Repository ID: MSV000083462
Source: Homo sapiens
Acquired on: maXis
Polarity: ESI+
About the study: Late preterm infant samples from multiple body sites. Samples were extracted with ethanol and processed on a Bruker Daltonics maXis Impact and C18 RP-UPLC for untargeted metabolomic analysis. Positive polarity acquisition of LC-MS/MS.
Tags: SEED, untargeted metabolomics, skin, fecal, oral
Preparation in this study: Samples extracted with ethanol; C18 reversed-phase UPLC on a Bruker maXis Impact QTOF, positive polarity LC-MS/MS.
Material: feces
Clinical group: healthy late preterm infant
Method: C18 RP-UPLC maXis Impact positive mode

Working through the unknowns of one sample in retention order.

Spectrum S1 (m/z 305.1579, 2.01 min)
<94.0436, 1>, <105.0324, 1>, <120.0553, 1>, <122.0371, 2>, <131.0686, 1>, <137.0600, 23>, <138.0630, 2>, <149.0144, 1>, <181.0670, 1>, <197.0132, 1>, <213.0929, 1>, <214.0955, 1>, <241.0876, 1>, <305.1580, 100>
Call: Likely Hexaethylene glycol, OCCOCCOCCOCCOCCOCCO (C12H26O7, [M+Na]+). This ion alone may not settle the call. (p = 0.73).
Peak formulas, by exact mass: m/z 305.1580 C12H26NaO7+ (precursor); m/z 137.0600 C8H9O2+

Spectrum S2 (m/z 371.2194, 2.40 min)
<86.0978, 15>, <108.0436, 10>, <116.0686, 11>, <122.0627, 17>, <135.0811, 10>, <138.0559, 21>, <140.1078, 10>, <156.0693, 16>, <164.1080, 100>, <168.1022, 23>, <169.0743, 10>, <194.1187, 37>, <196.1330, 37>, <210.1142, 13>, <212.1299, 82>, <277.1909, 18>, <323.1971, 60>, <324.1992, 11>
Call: Tentative composition C18H31N2O6+. (p = 0.78).
Peak formulas, by exact mass: m/z 323.1971 C17H27N2O4+ (CH4O2 lost); m/z 277.1909 C16H25N2O2+ (C2H6O4 lost); m/z 212.1299 C11H18NO3+; m/z 210.1142 C11H16NO3+; m/z 196.1330 C11H18NO2+; m/z 194.1187 C11H16NO2+; m/z 168.1022 C9H14NO2+; m/z 164.1080 C10H14NO+; m/z 140.1078 C8H14NO+; m/z 138.0559 C7H8NO2+; m/z 135.0811 C9H11O+; m/z 108.0436 C6H6NO+; m/z 86.0978 C5H12N+

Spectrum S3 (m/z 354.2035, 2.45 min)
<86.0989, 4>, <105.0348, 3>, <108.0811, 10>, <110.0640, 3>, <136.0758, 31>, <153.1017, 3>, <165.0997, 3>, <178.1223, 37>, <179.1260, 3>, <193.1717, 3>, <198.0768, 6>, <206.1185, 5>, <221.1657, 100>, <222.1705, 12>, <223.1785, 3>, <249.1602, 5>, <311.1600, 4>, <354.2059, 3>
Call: Tentative composition C17H28N3O5+. A better scan would help confirm this. (p = 0.71).
Peak formulas, by exact mass: m/z 354.2059 C17H28N3O5+ (precursor); m/z 249.1602 C14H21N2O2+; m/z 221.1657 C13H21N2O+; m/z 206.1185 C12H16NO2+; m/z 198.0768 C9H12NO4+; m/z 178.1223 C11H16NO+; m/z 136.0758 C8H10NO+; m/z 108.0811 C7H10N+

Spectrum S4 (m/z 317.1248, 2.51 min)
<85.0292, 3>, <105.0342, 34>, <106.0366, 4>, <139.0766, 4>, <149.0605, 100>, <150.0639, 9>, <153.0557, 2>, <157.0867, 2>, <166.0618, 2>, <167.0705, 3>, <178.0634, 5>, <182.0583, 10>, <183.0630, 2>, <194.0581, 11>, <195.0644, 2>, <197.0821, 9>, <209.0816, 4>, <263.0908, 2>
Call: Tentative composition C14H21O8+. A better scan would help confirm this. (p = 0.61).
Peak formulas, by exact mass: m/z 209.0816 C11H13O4+; m/z 197.0821 C10H13O4+; m/z 149.0605 C9H9O2+; m/z 105.0342 C7H5O+

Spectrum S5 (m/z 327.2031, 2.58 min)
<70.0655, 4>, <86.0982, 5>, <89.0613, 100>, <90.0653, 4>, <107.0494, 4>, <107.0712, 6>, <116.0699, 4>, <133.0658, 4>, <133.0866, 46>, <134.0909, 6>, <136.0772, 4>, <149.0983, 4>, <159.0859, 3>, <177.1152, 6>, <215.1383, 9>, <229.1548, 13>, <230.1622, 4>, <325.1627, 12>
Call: Likely heptaethylene glycol, OCCOCCOCCOCCOCCOCCOCCO (C14H30O8, [M+H]+). A better scan would help confirm this. (p = 0.73).
Peak formulas, by exact mass: m/z 133.0866 C6H13O3+; m/z 107.0712 C4H11O3+; m/z 89.0613 C4H9O2+
Chance of each structure for C14H30O8 [M+H]+: heptaethylene glycol, OCCOCCOCCOCCOCCOCCOCCO (0.73); something else (0.27)

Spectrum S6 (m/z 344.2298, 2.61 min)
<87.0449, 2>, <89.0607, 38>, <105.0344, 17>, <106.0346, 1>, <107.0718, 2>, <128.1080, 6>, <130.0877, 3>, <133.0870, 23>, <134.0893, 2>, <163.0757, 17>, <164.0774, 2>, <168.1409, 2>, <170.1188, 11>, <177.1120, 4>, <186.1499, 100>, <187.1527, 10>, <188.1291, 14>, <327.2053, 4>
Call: The ion is C14H34NO8+. Likely class: Organooxygen compounds. A better scan would help confirm this. (p = 0.92).
Peak formulas, by exact mass: m/z 327.2053 C14H31O8+ (NH3 lost); m/z 188.1291 C9H18NO3+; m/z 186.1499 C10H20NO2+; m/z 177.1120 C8H17O4+; m/z 170.1188 C9H16NO2+; m/z 163.0757 C10H11O2+; m/z 133.0870 C6H13O3+; m/z 105.0344 C7H5O+; m/z 89.0607 C4H9O2+

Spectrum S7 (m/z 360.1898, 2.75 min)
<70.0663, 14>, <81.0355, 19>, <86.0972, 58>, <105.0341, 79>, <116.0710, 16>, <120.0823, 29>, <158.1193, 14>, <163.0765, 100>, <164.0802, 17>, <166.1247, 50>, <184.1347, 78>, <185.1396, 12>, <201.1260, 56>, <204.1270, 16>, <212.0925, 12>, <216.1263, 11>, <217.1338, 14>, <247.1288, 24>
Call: Tentative composition C19H26N3O4+. A better scan would help confirm this. (p = 0.71).
Peak formulas, by exact mass: m/z 217.1338 C13H17N2O+; m/z 212.0925 C10H14NO4+; m/z 184.1347 C10H18NO2+; m/z 166.1247 C10H16NO+; m/z 163.0765 C10H11O2+; m/z 158.1193 C8H16NO2+; m/z 120.0823 C8H10N+; m/z 116.0710 C5H10NO2+; m/z 105.0341 C7H5O+; m/z 86.0972 C5H12N+; m/z 81.0355 C5H5O+; m/z 70.0663 C4H8N+
Chance of each structure for C19H25N3O4 [M+H]+: Pro-Phe-Pro, O=C(NC(Cc1ccccc1)C(=O)N1CCCC1C(=O)O)C1CCCN1 (0.36); Phe-Pro-Pro, NC(Cc1ccccc1)C(=O)N1CCCC1C(=O)N1CCCC1C(=O)O (0.05); something else (0.59)

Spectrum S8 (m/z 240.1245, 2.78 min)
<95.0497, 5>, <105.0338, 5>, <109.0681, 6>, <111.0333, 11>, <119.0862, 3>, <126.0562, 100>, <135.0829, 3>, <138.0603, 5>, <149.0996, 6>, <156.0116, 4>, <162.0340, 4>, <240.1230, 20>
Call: Tentative composition C12H18NO4+. (p = 0.62).
Peak formulas, by exact mass: m/z 240.1230 C12H18NO4+ (precursor); m/z 126.0562 C6H8NO2+; m/z 105.0338 C7H5O+; m/z 95.0497 C6H7O+

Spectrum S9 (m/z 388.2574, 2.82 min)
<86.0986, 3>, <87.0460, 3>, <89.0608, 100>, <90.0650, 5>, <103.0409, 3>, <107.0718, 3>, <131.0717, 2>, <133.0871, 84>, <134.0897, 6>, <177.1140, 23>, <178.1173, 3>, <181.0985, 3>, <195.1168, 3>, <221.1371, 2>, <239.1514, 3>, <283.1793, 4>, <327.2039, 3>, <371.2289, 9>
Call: Likely Octaethylene glycol, OCCOCCOCCOCCOCCOCCOCCOCCO (C16H34O9, [M+NH4]+). Likely class: Organooxygen compounds. (p = 0.87).
Peak formulas, by exact mass: m/z 371.2289 C16H35O9+ (NH3 lost); m/z 177.1140 C8H17O4+; m/z 133.0871 C6H13O3+; m/z 89.0608 C4H9O2+
Chance of each structure for C16H34O9 [M+NH4]+: Octaethylene glycol, OCCOCCOCCOCCOCCOCCOCCOCCO (0.87); something else (0.13)

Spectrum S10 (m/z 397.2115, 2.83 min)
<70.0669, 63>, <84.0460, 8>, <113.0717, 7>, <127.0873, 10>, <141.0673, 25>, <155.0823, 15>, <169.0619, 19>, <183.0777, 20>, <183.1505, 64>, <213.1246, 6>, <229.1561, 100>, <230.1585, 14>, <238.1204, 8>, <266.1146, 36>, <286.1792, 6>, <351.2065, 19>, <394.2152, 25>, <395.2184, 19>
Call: Likely formula C18H28N4O6 ([M+H]+, ion C18H29N4O6+). A better scan would help confirm this. (p = 0.78).
Peak formulas, by exact mass: m/z 351.2065 C17H27N4O4+ (CH2O2 lost); m/z 286.1792 C13H24N3O4+; m/z 266.1146 C12H16N3O4+; m/z 238.1204 C11H16N3O3+; m/z 229.1561 C11H21N2O3+; m/z 213.1246 C10H17N2O3+; m/z 183.1505 C10H19N2O+; m/z 183.0777 C8H11N2O3+; m/z 169.0619 C7H9N2O3+; m/z 155.0823 C7H11N2O2+; m/z 141.0673 C6H9N2O2+; m/z 127.0873 C6H11N2O+; m/z 113.0717 C5H9N2O+; m/z 84.0460 C4H6NO+; m/z 70.0669 C4H8N+
Chance of each structure for C18H28N4O6 [M+H]+: CCC(C)C(NC(=O)C1CCCN1C(=O)CNC(=O)C1CCC(=O)N1)C(=O)O (in silico) (0.07); CC(C)CC(NC(=O)C1CCCN1C(=O)CNC(=O)C1CCC(=O)N1)C(=O)O (in silico) (0.03); something else (0.90)

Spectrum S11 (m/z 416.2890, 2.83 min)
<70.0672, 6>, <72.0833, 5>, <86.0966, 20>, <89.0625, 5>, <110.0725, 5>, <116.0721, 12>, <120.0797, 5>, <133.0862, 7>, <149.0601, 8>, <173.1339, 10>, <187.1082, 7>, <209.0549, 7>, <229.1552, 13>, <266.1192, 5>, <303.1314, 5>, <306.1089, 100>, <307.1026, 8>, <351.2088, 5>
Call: Tentative composition C18H42NO9+. A better scan would help confirm this. Some main peaks are unassigned, so the spectrum may be mixed.

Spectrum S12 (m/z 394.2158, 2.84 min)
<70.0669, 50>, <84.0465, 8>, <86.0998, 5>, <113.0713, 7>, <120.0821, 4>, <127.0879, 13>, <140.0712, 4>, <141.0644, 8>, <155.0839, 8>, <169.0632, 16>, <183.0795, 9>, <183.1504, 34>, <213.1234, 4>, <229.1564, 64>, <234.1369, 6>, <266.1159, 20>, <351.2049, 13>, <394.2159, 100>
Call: Tentative composition C23H28N3O3+. A better scan would help confirm this. (p = 0.73).
Peak formulas, by exact mass: m/z 394.2159 C23H28N3O3+ (precursor); m/z 351.2049 C22H27N2O2+ (HNCO lost); m/z 266.1159 C17H16NO2+; m/z 229.1564 C11H21N2O3+; m/z 213.1234 C10H17N2O3+; m/z 183.1504 C10H19N2O+; m/z 155.0839 C7H11N2O2+; m/z 141.0644 C6H9N2O2+; m/z 140.0712 C7H10NO2+; m/z 127.0879 C6H11N2O+; m/z 120.0821 C8H10N+; m/z 113.0713 C5H9N2O+; m/z 84.0465 C4H6NO+; m/z 70.0669 C4H8N+
Chance of each structure for C23H27N3O3 [M+H]+: CCOc1cc(C(=O)N(C)CCCc2cc(-c3ccccc3)n[nH]2)ccc1OC (0.05); CCOc1ccc(C(=O)NCCCc2cn(-c3ccccc3)nc2C)cc1OC (0.03); CCOc1ccc(C(=O)N2CCCN(Cc3ccc(C#N)cc3)CC2)cc1OC (0.03); something else (0.89)

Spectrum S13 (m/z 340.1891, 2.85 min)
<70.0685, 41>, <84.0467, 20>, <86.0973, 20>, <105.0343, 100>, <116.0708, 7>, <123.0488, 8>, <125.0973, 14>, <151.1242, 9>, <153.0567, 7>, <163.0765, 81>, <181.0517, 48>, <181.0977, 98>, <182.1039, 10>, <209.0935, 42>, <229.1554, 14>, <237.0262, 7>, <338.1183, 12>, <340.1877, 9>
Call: Likely formula C16H25N3O5 ([M+H]+, ion C16H26N3O5+). A better scan would help confirm this. (p = 0.77).
Peak formulas, by exact mass: m/z 340.1877 C16H26N3O5+ (precursor); m/z 229.1554 C11H21N2O3+; m/z 209.0935 C10H13N2O3+; m/z 181.0977 C9H13N2O2+; m/z 181.0517 C9H9O4+; m/z 163.0765 C10H11O2+; m/z 153.0567 C8H9O3+; m/z 151.1242 C9H15N2+; m/z 125.0973 C8H13O+; m/z 116.0708 C5H10NO2+; m/z 105.0343 C7H5O+; m/z 86.0973 C5H12N+

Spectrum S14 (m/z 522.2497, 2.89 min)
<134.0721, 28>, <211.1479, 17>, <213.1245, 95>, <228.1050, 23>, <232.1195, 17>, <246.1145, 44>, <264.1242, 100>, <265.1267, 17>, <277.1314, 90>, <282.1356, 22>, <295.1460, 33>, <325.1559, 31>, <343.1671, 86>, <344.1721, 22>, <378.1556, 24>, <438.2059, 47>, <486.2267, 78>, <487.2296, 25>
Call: Likely formula C25H35N3O9 ([M+H]+, ion C25H36N3O9+). Likely class: Carboxylic acids and derivatives. (p = 0.88).
Peak formulas, by exact mass: m/z 486.2267 C25H32N3O7+ (2 H2O lost); m/z 438.2059 C24H28N3O5+ (CH8O4 lost); m/z 282.1356 C14H20NO5+; m/z 264.1242 C14H18NO4+; m/z 246.1145 C14H16NO3+; m/z 232.1195 C10H18NO5+; m/z 228.1050 C14H14NO2+; m/z 213.1245 C10H17N2O3+; m/z 211.1479 C16H19+; m/z 134.0721 C7H8N3+
Chance of each structure for C25H35N3O9 [M+H]+: O=C(CNC(Cc1ccccc1)C(=O)N1CCCC1C(=O)N1CCCC1C(=O)O)C(O)C(O)C(O)CO (in silico) (0.14); O=C(O)C1CCCN1C(=O)C1CCCN1C(=O)C(Cc1ccccc1)NCC1(O)OC(CO)C(O)C1O (in silico) (0.04); something else (0.82)

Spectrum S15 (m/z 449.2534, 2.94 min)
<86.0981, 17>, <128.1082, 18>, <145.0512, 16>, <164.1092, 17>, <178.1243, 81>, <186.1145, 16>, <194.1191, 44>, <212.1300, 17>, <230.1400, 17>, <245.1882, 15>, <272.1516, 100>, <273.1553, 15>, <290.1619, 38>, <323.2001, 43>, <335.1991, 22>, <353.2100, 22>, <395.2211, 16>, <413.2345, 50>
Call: Tentative composition C20H37N2O9+. A better scan would help confirm this. (p = 0.73).
Peak formulas, by exact mass: m/z 395.2211 C20H31N2O6+ (3 H2O lost); m/z 353.2100 C18H29N2O5+ (C2H8O4 lost); m/z 335.1991 C18H27N2O4+; m/z 323.2001 C17H27N2O4+; m/z 290.1619 C13H24NO6+; m/z 272.1516 C13H22NO5+; m/z 230.1400 C11H20NO4+; m/z 212.1300 C11H18NO3+; m/z 194.1191 C11H16NO2+; m/z 186.1145 C9H16NO3+; m/z 178.1243 C11H16NO+; m/z 164.1092 C10H14NO+; m/z 145.0512 C6H9O4+; m/z 128.1082 C7H14NO+; m/z 86.0981 C5H12N+

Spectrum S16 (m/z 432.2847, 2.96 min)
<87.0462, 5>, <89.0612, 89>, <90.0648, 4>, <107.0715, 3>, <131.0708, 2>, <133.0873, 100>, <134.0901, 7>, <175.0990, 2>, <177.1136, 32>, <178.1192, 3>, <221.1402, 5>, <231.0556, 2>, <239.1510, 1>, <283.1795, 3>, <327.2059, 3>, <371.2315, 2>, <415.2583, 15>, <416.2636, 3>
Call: Likely Nonaethylene glycol, OCCOCCOCCOCCOCCOCCOCCOCCOCCO (C18H38O10, [M+NH4]+). Likely class: Organooxygen compounds. (p = 0.88).
Peak formulas, by exact mass: m/z 415.2583 C18H39O10+ (NH3 lost); m/z 221.1402 C10H21O5+; m/z 177.1136 C8H17O4+; m/z 133.0873 C6H13O3+; m/z 89.0612 C4H9O2+; m/z 87.0462 C4H7O2+
Chance of each structure for C18H38O10 [M+NH4]+: Nonaethylene glycol, OCCOCCOCCOCCOCCOCCOCCOCCOCCO (0.88); something else (0.12)

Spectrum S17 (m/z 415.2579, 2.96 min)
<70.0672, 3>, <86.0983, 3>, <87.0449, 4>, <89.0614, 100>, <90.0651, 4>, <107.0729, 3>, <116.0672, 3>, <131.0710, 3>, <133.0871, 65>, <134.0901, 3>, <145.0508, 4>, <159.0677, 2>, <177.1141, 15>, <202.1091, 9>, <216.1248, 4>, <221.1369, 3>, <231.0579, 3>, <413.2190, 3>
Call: Likely Nonaethylene glycol, OCCOCCOCCOCCOCCOCCOCCOCCOCCO (C18H38O10, [M+H]+). Likely class: Organooxygen compounds. (p = 0.78).
Peak formulas, by exact mass: m/z 177.1141 C8H17O4+; m/z 145.0508 C6H9O4+; m/z 133.0871 C6H13O3+; m/z 89.0614 C4H9O2+; m/z 87.0449 C4H7O2+
Chance of each structure for C18H38O10 [M+H]+: Nonaethylene glycol, OCCOCCOCCOCCOCCOCCOCCOCCOCCO (0.78); something else (0.22)

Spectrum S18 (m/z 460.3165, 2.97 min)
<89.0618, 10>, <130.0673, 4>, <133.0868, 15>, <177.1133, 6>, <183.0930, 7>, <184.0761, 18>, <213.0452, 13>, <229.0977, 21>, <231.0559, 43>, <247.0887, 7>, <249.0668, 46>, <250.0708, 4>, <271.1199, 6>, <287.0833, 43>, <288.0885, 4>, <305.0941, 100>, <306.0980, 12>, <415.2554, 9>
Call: Tentative composition C20H46NO10+. A better scan would help confirm this. Some main peaks are unassigned, so the spectrum may be mixed.

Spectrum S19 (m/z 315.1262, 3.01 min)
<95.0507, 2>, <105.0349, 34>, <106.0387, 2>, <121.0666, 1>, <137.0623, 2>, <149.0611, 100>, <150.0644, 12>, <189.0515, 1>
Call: [M+H]+ of C18H18O5; probably Diethylene glycol dibenzoate, O=C(OCCOCCOC(=O)c1ccccc1)c1ccccc1 or a near isomer. (p = 0.89).
Peak formulas, by exact mass: m/z 149.0611 C9H9O2+; m/z 105.0349 C7H5O+
Chance of each structure for C18H18O5 [M+H]+: Diethylene glycol dibenzoate, O=C(OCCOCCOC(=O)c1ccccc1)c1ccccc1 (0.48); something else (0.52)

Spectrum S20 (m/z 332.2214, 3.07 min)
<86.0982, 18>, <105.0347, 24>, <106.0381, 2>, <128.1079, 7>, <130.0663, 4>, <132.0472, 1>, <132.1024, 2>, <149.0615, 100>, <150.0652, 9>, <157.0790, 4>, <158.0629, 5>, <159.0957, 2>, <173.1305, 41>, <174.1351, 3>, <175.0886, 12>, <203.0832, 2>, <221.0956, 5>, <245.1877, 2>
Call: Likely formula C15H29N3O5 ([M+H]+, ion C15H30N3O5+). A better scan would help confirm this. (p = 0.77).
Peak formulas, by exact mass: m/z 175.0886 C10H11N2O+; m/z 173.1305 C8H17N2O2+; m/z 149.0615 C9H9O2+; m/z 128.1079 C7H14NO+; m/z 105.0347 C7H5O+; m/z 86.0982 C5H12N+
Chance of each structure for C15H29N3O5 [M+H]+: Ser-Leu-Leu, CC(C)CC(NC(=O)C(CC(C)C)NC(=O)C(N)CO)C(=O)O (0.11); Ser-Ile-Leu, CCC(C)C(NC(=O)C(N)CO)C(=O)NC(CC(C)C)C(=O)O (0.03); Ser-Leu-Ile, CCC(C)C(NC(=O)C(CC(C)C)NC(=O)C(N)CO)C(=O)O (0.03); Ser-Ile-Ile, CCC(C)C(NC(=O)C(NC(=O)C(N)CO)C(C)CC)C(=O)O (0.03); something else (0.80)

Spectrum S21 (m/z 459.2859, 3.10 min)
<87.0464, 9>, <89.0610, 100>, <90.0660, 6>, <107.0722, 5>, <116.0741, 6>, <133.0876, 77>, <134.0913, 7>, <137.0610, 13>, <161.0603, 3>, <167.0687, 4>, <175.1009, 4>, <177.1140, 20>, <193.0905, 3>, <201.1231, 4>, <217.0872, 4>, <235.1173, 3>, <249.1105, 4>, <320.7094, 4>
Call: Likely decaethylene glycol, OCCOCCOCCOCCOCCOCCOCCOCCOCCOCCO (C20H42O11, [M+H]+). Likely class: Organooxygen compounds. (p = 0.83).
Peak formulas, by exact mass: m/z 177.1140 C8H17O4+; m/z 137.0610 C8H9O2+; m/z 133.0876 C6H13O3+; m/z 107.0722 C4H11O3+; m/z 89.0610 C4H9O2+
Chance of each structure for C20H42O11 [M+H]+: decaethylene glycol, OCCOCCOCCOCCOCCOCCOCCOCCOCCOCCO (0.83); something else (0.17)

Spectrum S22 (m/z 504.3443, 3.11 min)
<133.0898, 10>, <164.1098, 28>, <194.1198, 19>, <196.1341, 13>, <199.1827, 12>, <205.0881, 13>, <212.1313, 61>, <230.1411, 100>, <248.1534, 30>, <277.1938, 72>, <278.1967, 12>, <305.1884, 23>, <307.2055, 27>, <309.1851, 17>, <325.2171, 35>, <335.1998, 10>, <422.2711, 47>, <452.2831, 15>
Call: Tentative composition C22H50NO11+. A better scan would help confirm this. (p = 0.83).
Peak formulas, by exact mass: m/z 452.2831 C21H42NO9+ (CH8O2 lost); m/z 277.1938 C21H25+; m/z 230.1411 C11H20NO4+; m/z 212.1313 C11H18NO3+; m/z 205.0881 C12H13O3+; m/z 196.1341 C11H18NO2+; m/z 194.1198 C11H16NO2+

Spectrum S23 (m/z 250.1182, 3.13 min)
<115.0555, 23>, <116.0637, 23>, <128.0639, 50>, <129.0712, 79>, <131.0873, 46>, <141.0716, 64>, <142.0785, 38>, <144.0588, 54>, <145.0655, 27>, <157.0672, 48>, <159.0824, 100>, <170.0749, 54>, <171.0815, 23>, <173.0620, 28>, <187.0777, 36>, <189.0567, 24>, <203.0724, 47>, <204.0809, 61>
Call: Tentative composition C14H17O4+. The selected precursor is its M+1 isotope peak. (p = 0.83)

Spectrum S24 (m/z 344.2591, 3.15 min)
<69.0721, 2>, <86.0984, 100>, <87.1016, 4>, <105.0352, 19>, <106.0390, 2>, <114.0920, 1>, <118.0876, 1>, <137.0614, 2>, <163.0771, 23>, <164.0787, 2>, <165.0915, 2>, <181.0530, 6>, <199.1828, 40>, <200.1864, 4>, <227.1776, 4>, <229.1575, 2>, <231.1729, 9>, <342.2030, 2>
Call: Likely formula C17H33N3O4 ([M+H]+, ion C17H34N3O4+). A better scan would help confirm this. (p = 0.76).
Peak formulas, by exact mass: m/z 227.1776 C12H23N2O2+; m/z 199.1828 C11H23N2O+; m/z 163.0771 C10H11O2+; m/z 105.0352 C7H5O+; m/z 86.0984 C5H12N+

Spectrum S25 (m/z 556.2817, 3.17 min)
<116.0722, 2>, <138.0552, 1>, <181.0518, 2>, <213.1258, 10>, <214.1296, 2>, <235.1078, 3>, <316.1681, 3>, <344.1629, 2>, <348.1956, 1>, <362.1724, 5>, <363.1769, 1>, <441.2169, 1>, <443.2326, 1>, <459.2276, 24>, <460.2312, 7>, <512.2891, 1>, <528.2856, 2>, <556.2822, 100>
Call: Tentative composition C26H39N5NaO7+. A better scan would help confirm this. (p = 0.82).
Peak formulas, by exact mass: m/z 556.2822 C26H39N5NaO7+ (precursor); m/z 528.2856 C25H39N5NaO6+ (CO lost); m/z 512.2891 C25H39N5NaO5+ (CO2 lost); m/z 138.0552 C7H8NO2+; m/z 116.0722 C5H10NO2+
